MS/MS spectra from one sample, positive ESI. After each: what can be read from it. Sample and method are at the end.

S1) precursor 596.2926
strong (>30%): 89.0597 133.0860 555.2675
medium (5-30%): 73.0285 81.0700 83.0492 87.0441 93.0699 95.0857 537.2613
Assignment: Fragments with one fitting formula: 95.0857 C7H11+, 93.0699 C7H9+, 89.0597 C4H9O2+, 87.0441 C4H7O2+, 81.0700 C6H9+, 73.0285 C3H5O2+. Possible markers: 89.0597 (polyethylene glycol unit). Formula candidates: C26H46NO14+ (score 0.35, explains 95%). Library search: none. Retention time: 5.0 min.

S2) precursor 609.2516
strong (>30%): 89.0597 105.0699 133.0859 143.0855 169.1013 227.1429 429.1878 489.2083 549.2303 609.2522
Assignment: Likely formula C28H42O13 ([M+Na]+, ion C28H42NaO13+). Confidence 0.80. Retention time: 5.0 min.
Peak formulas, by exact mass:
m/z 89.0597 C4H9O2+
m/z 105.0699 C8H9+
m/z 143.0855 C11H11+
m/z 169.1013 C13H13+
m/z 227.1429 C16H19O+
m/z 429.1878 C22H30NaO7+
m/z 489.2083 C24H34NaO9+
m/z 549.2303 C26H38NaO11+ (loss of C2H4O2)
m/z 609.2522 C28H42NaO13+ precursor

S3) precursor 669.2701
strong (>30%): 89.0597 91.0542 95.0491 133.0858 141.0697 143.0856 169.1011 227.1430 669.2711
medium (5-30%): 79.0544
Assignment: Ion formula probably C30H46NaO15+. This ion alone may not settle the call. Confidence 0.53. Retention time: 5.0 min.
Peak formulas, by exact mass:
m/z 79.0544 C6H7+
m/z 89.0597 C4H9O2+
m/z 91.0542 C7H7+
m/z 95.0491 C6H7O+
m/z 141.0697 C11H9+
m/z 143.0856 C11H11+
m/z 169.1011 C13H13+
m/z 227.1430 C16H19O+
m/z 669.2711 C30H46NaO15+ precursor

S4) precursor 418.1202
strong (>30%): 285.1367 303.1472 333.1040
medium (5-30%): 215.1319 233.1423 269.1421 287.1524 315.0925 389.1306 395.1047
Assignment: Formula: undetermined. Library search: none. Retention time: 5.0 min.

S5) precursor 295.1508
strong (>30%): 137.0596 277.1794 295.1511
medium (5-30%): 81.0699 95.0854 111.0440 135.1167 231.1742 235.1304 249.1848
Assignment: Likely formula C14H24O5 ([M+Na]+, ion C14H24NaO5+). Confidence 0.76. Retention time: 5.0 min.
Peak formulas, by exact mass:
m/z 81.0699 C6H9+
m/z 95.0854 C7H11+
m/z 111.0440 C6H7O2+
m/z 135.1167 C10H15+
m/z 137.0596 C8H9O2+
m/z 235.1304 C12H20NaO3+ (loss of C2H4O2)
m/z 295.1511 C14H24NaO5+ precursor

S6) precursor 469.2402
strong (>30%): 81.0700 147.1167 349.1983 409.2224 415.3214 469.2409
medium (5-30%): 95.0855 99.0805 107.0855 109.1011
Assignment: Ion formula probably C22H38NaO9+. This ion alone may not settle the call. Confidence 0.50. Retention time: 5.0 min.
Peak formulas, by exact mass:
m/z 81.0700 C6H9+
m/z 95.0855 C7H11+
m/z 99.0805 C6H11O+
m/z 107.0855 C8H11+
m/z 109.1011 C8H13+
m/z 147.1167 C11H15+
m/z 349.1983 C18H30NaO5+
m/z 409.2224 C22H33O7+ (loss of H5NaO2)
m/z 469.2409 C22H38NaO9+ precursor

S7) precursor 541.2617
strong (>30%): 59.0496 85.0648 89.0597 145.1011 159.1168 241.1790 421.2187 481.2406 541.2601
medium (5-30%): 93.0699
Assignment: Neutral losses: C2H4O2 to 481.2406. Fragments with one fitting formula: 159.1168 C12H15+, 145.1011 C11H13+, 93.0699 C7H9+, 89.0597 C4H9O2+, 59.0496 C3H7O+. Possible markers: 89.0597 (polyethylene glycol unit). Formula candidates: C25H42NaO11+ (score 0.21, explains 100%). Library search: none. Retention time: 5.0 min.

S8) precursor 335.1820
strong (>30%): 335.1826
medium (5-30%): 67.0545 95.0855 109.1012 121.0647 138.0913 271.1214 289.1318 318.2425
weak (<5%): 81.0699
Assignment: Likely formula C17H28O5 ([M+Na]+, ion C17H28NaO5+). This ion alone may not settle the call. Confidence 0.77. Retention time: 5.0 min.
Peak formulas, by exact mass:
m/z 67.0545 C5H7+
m/z 81.0699 C6H9+
m/z 95.0855 C7H11+
m/z 109.1012 C8H13+
m/z 121.0647 C8H9O+
m/z 335.1826 C17H28NaO5+ precursor

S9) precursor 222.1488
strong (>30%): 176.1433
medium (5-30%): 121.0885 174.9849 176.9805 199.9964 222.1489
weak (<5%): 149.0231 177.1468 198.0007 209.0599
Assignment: Ion formula probably C13H20NO2+. This spectrum alone may not be enough to confirm it. Confidence 0.57. Retention time: 5.0 min.
Peak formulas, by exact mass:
m/z 176.1433 C12H18N+ (loss of CH2O2)
m/z 222.1489 C13H20NO2+ precursor

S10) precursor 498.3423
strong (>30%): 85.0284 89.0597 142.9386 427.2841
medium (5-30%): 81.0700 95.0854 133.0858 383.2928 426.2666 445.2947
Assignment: Likely formula C27H44O7 ([M+NH4]+, ion C27H48NO7+). This scan alone may not settle the call. Confidence 0.79. Retention time: 5.1 min.
Candidates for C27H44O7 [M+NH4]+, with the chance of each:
CCOC(=O)OC1CCC2(C)C(C1)CC(O)C1C2CC(O)C2(C)C(C(C)CCC(=O)O)CCC12 (23%)
CCOC(=O)OC(=O)CCC(C)C1CCC2C3C(O)CC4CC(O)CCC4(C)C3CC(O)C12C (6%)
CC(O)C(=O)OC1CCC2(C)C(C1)CC(O)C1C2CC(O)C2(C)C(C(C)CCC(=O)O)CCC12 (in silico) (4%)
COC(=O)COC(=O)CCC(C)C1CCC2C3C(O)CC4CC(O)CCC4(C)C3CC(O)C12C (3%)
not listed (64%)
Peak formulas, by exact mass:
m/z 81.0700 C6H9+
m/z 85.0284 C4H5O2+
m/z 95.0854 C7H11+
m/z 383.2928 C26H39O2+
m/z 427.2841 C27H39O4+ (loss of H9NO3)
m/z 445.2947 C27H41O5+ (loss of 2 H2O + NH3)

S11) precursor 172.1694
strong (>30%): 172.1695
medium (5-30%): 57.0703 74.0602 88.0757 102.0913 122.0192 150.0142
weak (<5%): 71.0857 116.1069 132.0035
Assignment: Likely Decanamide, CCCCCCCCCC(N)=O (C10H21NO, [M+H]+). Likely class: Fatty Acyls. Confidence 0.72. Retention time: 5.1 min.
Candidates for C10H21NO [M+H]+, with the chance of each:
Decanamide, CCCCCCCCCC(N)=O (72%)
not listed (28%)
Peak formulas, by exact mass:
m/z 57.0703 C4H9+ (piece *CCCC)
m/z 71.0857 C5H11+ (piece *CCCCC)
m/z 74.0602 C3H8NO+ (loss of C7H14)
m/z 88.0757 C4H10NO+ (piece *CCCC(N)=O)
m/z 102.0913 C5H12NO+ (piece *CCCCC(N)=O)
m/z 116.1069 C6H14NO+ (piece *CCCCCC(N)=O)
m/z 172.1695 C10H22NO+ precursor

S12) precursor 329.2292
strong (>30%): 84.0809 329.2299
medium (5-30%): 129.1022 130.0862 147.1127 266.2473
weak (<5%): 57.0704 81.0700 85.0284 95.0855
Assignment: Fragments with one fitting formula: 84.0809 C5H10N+. Possible markers: 84.0809 (lysine or pipecolate immonium). Formula: undetermined. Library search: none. Retention time: 5.1 min.

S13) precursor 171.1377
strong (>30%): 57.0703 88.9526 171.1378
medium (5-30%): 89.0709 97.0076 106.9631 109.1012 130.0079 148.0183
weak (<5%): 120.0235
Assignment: Ion formula C10H19O2+; adduct and structure open. Retention time: 5.1 min.

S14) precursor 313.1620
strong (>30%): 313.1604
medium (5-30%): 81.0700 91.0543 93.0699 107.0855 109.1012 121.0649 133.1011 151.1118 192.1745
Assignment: Ion formula probably C14H26NaO6+. Confidence 0.59. Retention time: 5.1 min.
Peak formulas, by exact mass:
m/z 81.0700 C6H9+
m/z 91.0543 C7H7+
m/z 93.0699 C7H9+
m/z 107.0855 C8H11+
m/z 109.1012 C8H13+
m/z 121.0649 C8H9O+
m/z 151.1118 C10H15O+
m/z 313.1604 C14H26NaO6+ precursor

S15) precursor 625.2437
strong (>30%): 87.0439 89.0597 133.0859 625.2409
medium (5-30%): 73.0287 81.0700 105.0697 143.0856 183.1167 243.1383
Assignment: Fragments with one fitting formula: 143.0856 C11H11+, 105.0697 C8H9+, 89.0597 C4H9O2+, 87.0439 C4H7O2+, 81.0700 C6H9+, 73.0287 C3H5O2+. Possible markers: 89.0597 (polyethylene glycol unit). Formula candidates: C28H42NaO14+ (score 0.15, explains 100%). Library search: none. Retention time: 5.1 min.

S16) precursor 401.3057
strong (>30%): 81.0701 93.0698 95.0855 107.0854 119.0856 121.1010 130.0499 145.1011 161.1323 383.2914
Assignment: Ion formula probably C26H41O3+. Confidence 0.84. Retention time: 5.1 min.
Candidates, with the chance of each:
Maxacalcitol, C=C1C(=CC=C2CCCC3(C)C2CCC3C(C)OCCC(C)(C)O)CC(O)CC1O as [M+H-H2O]+ (26%)
Inecalcitol, CC(CC#CC(C)(C)O)C1CCC2C(=CC=C3CC(O)CC(O)C3)CCCC21C as [M+H]+ (11%)
not listed (63%)
Peak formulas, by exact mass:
m/z 81.0701 C6H9+
m/z 93.0698 C7H9+
m/z 95.0855 C7H11+
m/z 107.0854 C8H11+
m/z 119.0856 C9H11+
m/z 145.1011 C11H13+
m/z 161.1323 C12H17+

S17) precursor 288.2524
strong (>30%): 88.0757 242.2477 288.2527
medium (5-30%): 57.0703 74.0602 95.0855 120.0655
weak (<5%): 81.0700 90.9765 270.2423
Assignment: Likely formula C16H33NO3 ([M+H]+, ion C16H34NO3+). Confidence 0.94. Retention time: 5.1 min.
Candidates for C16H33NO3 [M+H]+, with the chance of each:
2-[dodecyl(2-hydroxyethyl)amino]acetic acid, CCCCCCCCCCCCN(CCO)CC(=O)O (25%)
not listed (75%)
Peak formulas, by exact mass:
m/z 57.0703 C4H9+
m/z 74.0602 C3H8NO+
m/z 81.0700 C6H9+
m/z 88.0757 C4H10NO+
m/z 95.0855 C7H11+
m/z 120.0655 C4H10NO3+
m/z 242.2477 C15H32NO+ (loss of CH2O2)
m/z 270.2423 C16H32NO2+ (loss of H2O)
m/z 288.2527 C16H34NO3+ precursor

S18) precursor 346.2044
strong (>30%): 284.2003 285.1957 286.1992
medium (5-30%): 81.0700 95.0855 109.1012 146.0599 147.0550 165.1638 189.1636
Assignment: Ion formula probably C17H32NO4S+. This scan alone may not settle the call. Retention time: 5.1 min.

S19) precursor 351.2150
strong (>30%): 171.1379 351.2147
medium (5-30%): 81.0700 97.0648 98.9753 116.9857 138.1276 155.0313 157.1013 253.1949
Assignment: Ion formula probably C20H31O5+. This scan alone may not settle the call. Confidence 0.82. Retention time: 5.2 min.
Peak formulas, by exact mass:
m/z 81.0700 C6H9+
m/z 97.0648 C6H9O+
m/z 157.1013 C12H13+
m/z 171.1379 C10H19O2+
m/z 253.1949 C19H25+ (loss of CH6O5)
m/z 351.2147 C20H31O5+ precursor

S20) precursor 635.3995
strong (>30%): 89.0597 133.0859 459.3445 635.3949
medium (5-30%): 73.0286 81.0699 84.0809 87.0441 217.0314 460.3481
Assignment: Fragments with one fitting formula: 89.0597 C4H9O2+, 87.0441 C4H7O2+, 84.0809 C5H10N+, 81.0699 C6H9+, 73.0286 C3H5O2+. Possible markers: 89.0597 (polyethylene glycol unit). Formula: undetermined. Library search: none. Retention time: 5.2 min.

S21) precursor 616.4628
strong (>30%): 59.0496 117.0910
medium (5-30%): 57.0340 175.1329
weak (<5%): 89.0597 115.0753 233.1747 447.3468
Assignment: Likely PPG (10), CC(O)COC(C)COC(C)COC(C)COC(C)COC(C)COC(C)COC(C)COC(C)COC(C)CO (C30H62O11, [M+NH4]+). Confidence 0.81. Retention time: 5.2 min.
Candidates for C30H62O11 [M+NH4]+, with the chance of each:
PPG (10), CC(O)COC(C)COC(C)COC(C)COC(C)COC(C)COC(C)COC(C)COC(C)COC(C)CO (81%)
CC(O)COC(C)COC(C)COC(C)COC(C)COCC(C)OCC(C)OCC(C)OCC(C)OCC(C)O (6%)
not listed (13%)
Peak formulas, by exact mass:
m/z 57.0340 C3H5O+
m/z 59.0496 C3H7O+
m/z 115.0753 C6H11O2+
m/z 117.0910 C6H13O2+
m/z 175.1329 C9H19O3+
m/z 233.1747 C12H25O4+

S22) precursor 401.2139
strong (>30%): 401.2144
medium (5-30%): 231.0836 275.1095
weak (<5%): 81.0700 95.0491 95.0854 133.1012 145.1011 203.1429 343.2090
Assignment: Likely formula C18H34O8 ([M+Na]+, ion C18H34NaO8+). Confidence 0.86. Retention time: 5.2 min.
Candidates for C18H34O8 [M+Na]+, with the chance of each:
CCCCCCCC(=O)OCCOCCOCCOCCOCC(=O)O (35%)
CCCCC(CC)C(=O)OCCOCCOCCOCCOCC(=O)O (5%)
not listed (60%)
Peak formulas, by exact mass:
m/z 81.0700 C6H9+
m/z 95.0491 C6H7O+
m/z 95.0854 C7H11+
m/z 145.1011 C11H13+
m/z 203.1429 C14H19O+
m/z 231.0836 C8H16NaO6+
m/z 275.1095 C10H20NaO7+
m/z 343.2090 C16H32NaO6+ (loss of C2H2O2)
m/z 401.2144 C18H34NaO8+ precursor

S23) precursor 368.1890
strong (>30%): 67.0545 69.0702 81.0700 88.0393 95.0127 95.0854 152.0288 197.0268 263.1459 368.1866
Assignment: Ion formula probably C19H30NO4S+. Confidence 0.90. Retention time: 5.2 min.
Peak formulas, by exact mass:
m/z 67.0545 C5H7+
m/z 69.0702 C5H9+
m/z 81.0700 C6H9+
m/z 88.0393 C3H6NO2+
m/z 95.0127 C5H3O2+
m/z 95.0854 C7H11+
m/z 152.0288 C8H8OS+•
m/z 197.0268 C9H9O3S+
m/z 263.1459 C16H23OS+
m/z 368.1866 C19H30NO4S+ precursor

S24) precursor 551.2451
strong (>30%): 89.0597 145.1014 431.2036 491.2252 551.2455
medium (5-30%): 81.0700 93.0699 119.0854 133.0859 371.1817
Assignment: Neutral losses: C2H4O2 to 491.2252, C6H12O6 to 371.1817. Fragments with one fitting formula: 145.1014 C11H13+, 119.0854 C9H11+, 93.0699 C7H9+, 89.0597 C4H9O2+, 81.0700 C6H9+. Possible markers: 89.0597 (polyethylene glycol unit). Formula candidates: C23H39N2O13+ (score 0.16, explains 100%). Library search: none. Retention time: 5.2 min.

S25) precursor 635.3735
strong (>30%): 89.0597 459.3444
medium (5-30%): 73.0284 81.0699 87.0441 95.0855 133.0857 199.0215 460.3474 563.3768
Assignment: Likely formula C33H56O10 ([M+Na]+, ion C33H56NaO10+). Confidence 0.87. Retention time: 5.2 min.
Peak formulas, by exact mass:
m/z 73.0284 C3H5O2+
m/z 81.0699 C6H9+
m/z 87.0441 C4H7O2+
m/z 89.0597 C4H9O2+
m/z 95.0855 C7H11+
m/z 199.0215 C6H8NaO6+
m/z 459.3444 C27H48NaO4+

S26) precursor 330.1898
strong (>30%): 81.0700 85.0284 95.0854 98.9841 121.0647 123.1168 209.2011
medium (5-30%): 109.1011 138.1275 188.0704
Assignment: Likely formula C16H27NO6 ([M+H]+, ion C16H28NO6+). This scan alone may not settle the call. Confidence 0.84. Retention time: 5.2 min.
Peak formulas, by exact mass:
m/z 81.0700 C6H9+
m/z 85.0284 C4H5O2+
m/z 95.0854 C7H11+
m/z 109.1011 C8H13+
m/z 121.0647 C8H9O+
m/z 123.1168 C9H15+
m/z 138.1275 C9H16N+

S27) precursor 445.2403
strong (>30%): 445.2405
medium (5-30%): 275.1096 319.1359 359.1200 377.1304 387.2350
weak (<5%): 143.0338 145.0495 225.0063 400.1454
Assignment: Ion formula C20H38NaO9+; adduct and structure open. Confidence 0.99. Retention time: 5.2 min.
Peak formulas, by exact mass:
m/z 143.0338 C6H7O4+
m/z 145.0495 C6H9O4+
m/z 275.1096 C10H20NaO7+
m/z 319.1359 C12H24NaO8+
m/z 387.2350 C18H36NaO7+ (loss of C2H2O2)
m/z 445.2405 C20H38NaO9+ precursor

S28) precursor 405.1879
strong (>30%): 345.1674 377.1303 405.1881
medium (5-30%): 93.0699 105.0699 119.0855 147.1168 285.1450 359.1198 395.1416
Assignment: Likely formula C20H30O7 ([M+Na]+, ion C20H30NaO7+). Retention time: 5.2 min.

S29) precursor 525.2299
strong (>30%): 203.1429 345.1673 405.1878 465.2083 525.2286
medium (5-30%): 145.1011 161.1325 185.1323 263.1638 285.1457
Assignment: Likely formula C24H38O11 ([M+Na]+, ion C24H38NaO11+). Confidence 0.75. Retention time: 5.2 min.
Peak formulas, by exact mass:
m/z 145.1011 C11H13+
m/z 161.1325 C12H17+
m/z 185.1323 C14H17+
m/z 203.1429 C14H19O+
m/z 263.1638 C16H23O3+
m/z 285.1457 C16H22NaO3+
m/z 345.1673 C18H26NaO5+
m/z 405.1878 C20H30NaO7+
m/z 465.2083 C22H34NaO9+ (loss of C2H4O2)
m/z 525.2286 C24H38NaO11+ precursor

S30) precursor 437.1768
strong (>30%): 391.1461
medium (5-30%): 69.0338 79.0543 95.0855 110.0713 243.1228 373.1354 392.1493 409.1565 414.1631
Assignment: Fragments with one fitting formula: 95.0855 C7H11+, 79.0543 C6H7+, 69.0338 C4H5O+. Formula: undetermined. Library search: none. Retention time: 5.3 min.

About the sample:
Sample origin: Homo sapiens
MS platform: Q Exactive
Study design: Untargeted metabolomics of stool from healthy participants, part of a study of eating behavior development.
Clinical group: healthy
Material: stool
Extract: ethanol-water (9:1)
Method: C18 RP-UHPLC, Q Exactive, positive mode
Project: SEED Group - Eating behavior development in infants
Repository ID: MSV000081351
